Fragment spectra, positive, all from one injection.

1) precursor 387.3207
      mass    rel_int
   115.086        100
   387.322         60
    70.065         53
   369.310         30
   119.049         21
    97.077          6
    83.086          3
[M+H]+ of C21H42N2O4; a weak lead is 3-hydroxyhexadecanoyl ornithine, CCCCCCCCCCCCCC(O)CC(=O)NC(CCCN)C(=O)O or something close to it. Retention 621 s.
Structure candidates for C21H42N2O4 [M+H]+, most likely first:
  0.54 3-hydroxyhexadecanoyl ornithine, CCCCCCCCCCCCCC(O)CC(=O)NC(CCCN)C(=O)O
  0.46 not listed
Peaks:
  387.322 C21H43N2O4+ (precursor)
  369.310 C21H41N2O3+ (H2O lost)
  119.049 C8H7O+
  115.086 C5H11N2O+
  97.077 C5H9N2+
  70.065 C4H8N+

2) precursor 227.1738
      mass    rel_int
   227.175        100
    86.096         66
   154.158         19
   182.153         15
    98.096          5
C12H23N2O2+; most likely C12H22N2O2 as [M+H]+. No structure assigned. Retention 348 s.
Peaks:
  227.175 C12H23N2O2+ (precursor)
  182.153 C11H20NO+ (CH3NO lost)
  154.158 C10H20N+ (C2H3NO2 lost)
  98.096 C6H12N+ (C6H11NO2 lost)
  86.096 C5H12N+ (C7H11NO2 lost)

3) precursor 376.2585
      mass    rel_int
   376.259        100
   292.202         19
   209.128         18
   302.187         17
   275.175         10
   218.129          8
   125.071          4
Tentatively CC(C)(C)C(=O)Nc1cc(NC(=O)C(C)(C)C)cc(NC(=O)C(C)(C)C)c1 (C21H33N3O3, [M+H]+). Likely class: Benzene and substituted derivatives. Retention 572 s.
Structure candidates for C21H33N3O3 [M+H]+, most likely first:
  0.68 CC(C)(C)C(=O)Nc1cc(NC(=O)C(C)(C)C)cc(NC(=O)C(C)(C)C)c1
  0.32 not listed
Peaks:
  376.259 C21H34N3O3+ (precursor)
  302.187 C17H24N3O2+ (C4H10O lost)
  292.202 C16H26N3O2+ (C5H8O lost)
  275.175 C16H23N2O2+ (C5H11NO lost)
  218.129 C12H16N3O+ (C9H18O2 lost)
  209.128 C11H17N2O2+ (C10H17NO lost)
  125.071 C6H9N2O+

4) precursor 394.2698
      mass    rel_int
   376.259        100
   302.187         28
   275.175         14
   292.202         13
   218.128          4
C21H36N3O4+; most likely C21H35N3O4 as [M+H]+. No structure assigned. Retention 575 s.
Structure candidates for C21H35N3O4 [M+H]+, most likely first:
  0.10 CC(C)(C)C(=O)NCC1OC(Cc2cc(CN3CCCCC3)on2)CCC1O (in silico)
  0.90 not listed
Peaks:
  376.259 C21H34N3O3+ (H2O lost)
  292.202 C16H26N3O2+ (C5H10O2 lost)
  275.175 C16H23N2O2+ (C5H13NO2 lost)
  218.128 C12H16N3O+ (C9H20O3 lost)

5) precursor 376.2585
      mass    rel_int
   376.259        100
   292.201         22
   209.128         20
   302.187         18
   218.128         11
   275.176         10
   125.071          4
Tentatively CC(C)(C)C(=O)Nc1cc(NC(=O)C(C)(C)C)cc(NC(=O)C(C)(C)C)c1 (C21H33N3O3, [M+H]+). Retention 586 s.
Structure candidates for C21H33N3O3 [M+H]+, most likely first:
  0.68 CC(C)(C)C(=O)Nc1cc(NC(=O)C(C)(C)C)cc(NC(=O)C(C)(C)C)c1
  0.32 not listed
Peaks:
  376.259 C21H34N3O3+ (precursor)
  302.187 C17H24N3O2+ (C4H10O lost)
  292.201 C16H26N3O2+ (C5H8O lost)
  275.176 C16H23N2O2+ (C5H11NO lost)
  218.128 C12H16N3O+ (C9H18O2 lost)
  209.128 C11H17N2O2+ (C10H17NO lost)
  125.071 C6H9N2O+

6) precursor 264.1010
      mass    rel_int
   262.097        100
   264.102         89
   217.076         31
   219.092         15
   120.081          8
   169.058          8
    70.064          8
Low-mass fragments fit 120.081 C8H10N+, 70.064 C4H8N+. Retention 281 s.

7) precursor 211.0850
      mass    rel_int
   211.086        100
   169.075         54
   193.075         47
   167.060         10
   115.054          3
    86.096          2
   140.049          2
[M+H]+ of C13H10N2O, probably 1-acetyl beta carboline, CC(=O)c1nccc2c1[nH]c1ccccc12. Retention 462 s.
Structure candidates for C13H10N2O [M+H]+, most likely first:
  0.74 1-acetyl beta carboline, CC(=O)c1nccc2c1[nH]c1ccccc12
  0.05 1-(3H-benzo[e]benzimidazol-2-yl)ethanone, CC(=O)c1nc2c(ccc3ccccc32)[nH]1
  0.21 not listed
Peaks:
  211.086 C13H11N2O+ (precursor)
  193.075 C13H9N2+ (H2O lost)
  169.075 C11H9N2+ (C2H2O lost)
  167.060 C11H7N2+ (C2H4O lost)
  140.049 C10H6N+ (C3H5NO lost)
  115.054 C9H7+ (C4H4N2O lost)

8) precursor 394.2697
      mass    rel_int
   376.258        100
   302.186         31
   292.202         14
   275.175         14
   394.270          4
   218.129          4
C21H36N3O4+; most likely C21H35N3O4 as [M+H]+. No structure assigned. Retention 579 s.
Structure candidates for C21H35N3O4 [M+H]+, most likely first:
  0.10 CC(C)(C)C(=O)NCC1OC(Cc2cc(CN3CCCCC3)on2)CCC1O (in silico)
  0.90 not listed
Peaks:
  394.270 C21H36N3O4+ (precursor)
  376.258 C21H34N3O3+ (H2O lost)
  292.202 C16H26N3O2+ (C5H10O2 lost)
  275.175 C16H23N2O2+ (C5H13NO2 lost)

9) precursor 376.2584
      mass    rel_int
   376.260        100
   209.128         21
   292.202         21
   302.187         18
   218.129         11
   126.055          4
Tentatively CC(C)(C)C(=O)Nc1cc(NC(=O)C(C)(C)C)cc(NC(=O)C(C)(C)C)c1 (C21H33N3O3, [M+H]+). Retention 587 s.
Structure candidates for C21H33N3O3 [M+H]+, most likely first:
  0.68 CC(C)(C)C(=O)Nc1cc(NC(=O)C(C)(C)C)cc(NC(=O)C(C)(C)C)c1
  0.06 N-[3,5-bis(2-methylbutanoylamino)phenyl]-2-methylbutanamide, CCC(C)C(=O)Nc1cc(NC(=O)C(C)CC)cc(NC(=O)C(C)CC)c1
  0.03 N-[3,5-bis(3-methylbutanoylamino)phenyl]-3-methylbutanamide, CC(C)CC(=O)Nc1cc(NC(=O)CC(C)C)cc(NC(=O)CC(C)C)c1
  0.23 not listed
Peaks:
  376.260 C21H34N3O3+ (precursor)
  302.187 C17H24N3O2+ (C4H10O lost)
  292.202 C16H26N3O2+ (C5H8O lost)
  218.129 C12H16N3O+ (C9H18O2 lost)
  209.128 C11H17N2O2+ (C10H17NO lost)
  126.055 C6H8NO2+

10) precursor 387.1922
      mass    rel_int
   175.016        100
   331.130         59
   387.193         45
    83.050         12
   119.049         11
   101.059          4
Best ion formula, uncertain: C21H27N2O5+. This scan alone may not settle the call. Retention 604 s.

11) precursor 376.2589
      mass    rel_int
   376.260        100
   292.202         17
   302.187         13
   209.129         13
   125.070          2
[M+H]+ of C21H33N3O3, probably CC(C)(C)C(=O)Nc1cc(NC(=O)C(C)(C)C)cc(NC(=O)C(C)(C)C)c1. Retention 589 s.
Structure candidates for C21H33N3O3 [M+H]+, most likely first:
  0.72 CC(C)(C)C(=O)Nc1cc(NC(=O)C(C)(C)C)cc(NC(=O)C(C)(C)C)c1
  0.28 not listed
Peaks:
  376.260 C21H34N3O3+ (precursor)
  302.187 C17H24N3O2+ (C4H10O lost)
  292.202 C16H26N3O2+ (C5H8O lost)
  209.129 C11H17N2O2+ (C10H17NO lost)
  125.070 C6H9N2O+

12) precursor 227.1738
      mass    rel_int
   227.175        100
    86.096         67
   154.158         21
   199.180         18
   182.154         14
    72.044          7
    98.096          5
[M+H]+ of C12H22N2O2; a weak lead is Cyclo(L-leucyl-leucyl), CC(C)CC1NC(=O)C(CC(C)C)NC1=O or something close to it. Likely class: Carboxylic acids and derivatives. Retention 351 s.
Structure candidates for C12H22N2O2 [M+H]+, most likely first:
  0.51 Cyclo(L-leucyl-leucyl), CC(C)CC1NC(=O)C(CC(C)C)NC1=O
  0.04 Cyclo-(Leu-Ile), CCC(C)C1N=C(O)C(CC(C)C)N=C1O
  0.45 not listed
Peaks:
  227.175 C12H23N2O2+ (precursor)
  199.180 C11H23N2O+ (CO lost)
  182.154 C11H20NO+ (CH3NO lost)
  154.158 C10H20N+ (C2H3NO2 lost)
  98.096 C6H12N+ (C6H11NO2 lost)
  86.096 C5H12N+ (C7H11NO2 lost)
  72.044 C3H6NO+ (C9H17NO lost)

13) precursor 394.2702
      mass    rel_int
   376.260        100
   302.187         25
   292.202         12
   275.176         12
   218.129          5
C21H36N3O4+; most likely C21H35N3O4 as [M+H]+. No structure assigned. Retention 574 s.
Structure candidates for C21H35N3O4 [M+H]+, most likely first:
  0.10 CC(C)(C)C(=O)NCC1OC(Cc2cc(CN3CCCCC3)on2)CCC1O (in silico)
  0.90 not listed
Peaks:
  376.260 C21H34N3O3+ (H2O lost)
  292.202 C16H26N3O2+ (C5H10O2 lost)
  275.176 C16H23N2O2+ (C5H13NO2 lost)
  218.129 C12H16N3O+ (C9H20O3 lost)

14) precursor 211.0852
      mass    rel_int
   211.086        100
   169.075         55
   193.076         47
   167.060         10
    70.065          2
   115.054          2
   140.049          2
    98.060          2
[M+H]+ of C13H10N2O, probably 1-acetyl beta carboline, CC(=O)c1nccc2c1[nH]c1ccccc12. Retention 461 s.
Structure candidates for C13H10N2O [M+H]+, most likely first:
  0.74 1-acetyl beta carboline, CC(=O)c1nccc2c1[nH]c1ccccc12
  0.05 1-(3H-benzo[e]benzimidazol-2-yl)ethanone, CC(=O)c1nc2c(ccc3ccccc32)[nH]1
  0.21 not listed
Peaks:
  211.086 C13H11N2O+ (precursor)
  193.076 C13H9N2+ (H2O lost)
  169.075 C11H9N2+ (C2H2O lost)
  167.060 C11H7N2+ (C2H4O lost)
  115.054 C9H7+ (C4H4N2O lost)

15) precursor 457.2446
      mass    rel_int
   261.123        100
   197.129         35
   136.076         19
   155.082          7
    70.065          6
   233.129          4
[M+H]+ of C24H32N4O5; a weak lead is Mabetailiamide, CC(C)C1NC(=O)C2CCCN2C(=O)C(Cc2ccc(O)cc2)NC(=O)C2CCCN2C1=O or something close to it. Retention 119 s.
Structure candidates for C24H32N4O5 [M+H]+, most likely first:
  0.60 Mabetailiamide, CC(C)C1NC(=O)C2CCCN2C(=O)C(Cc2ccc(O)cc2)NC(=O)C2CCCN2C1=O
  0.40 not listed
Peaks:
  261.123 C14H17N2O3+ (C10H16N2O2 lost)
  197.129 C10H17N2O2+
  155.082 C7H11N2O2+
  136.076 C8H10NO+
  70.065 C4H8N+

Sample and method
Organism or sample type: Burkholderia multivorans
Acquired on: impact II
Medium: LB
Strain: CF1
Extract: ethyl acetate
Time: 24 h
Study: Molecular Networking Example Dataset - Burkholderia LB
Keywords: Burkholderia, ornibactin
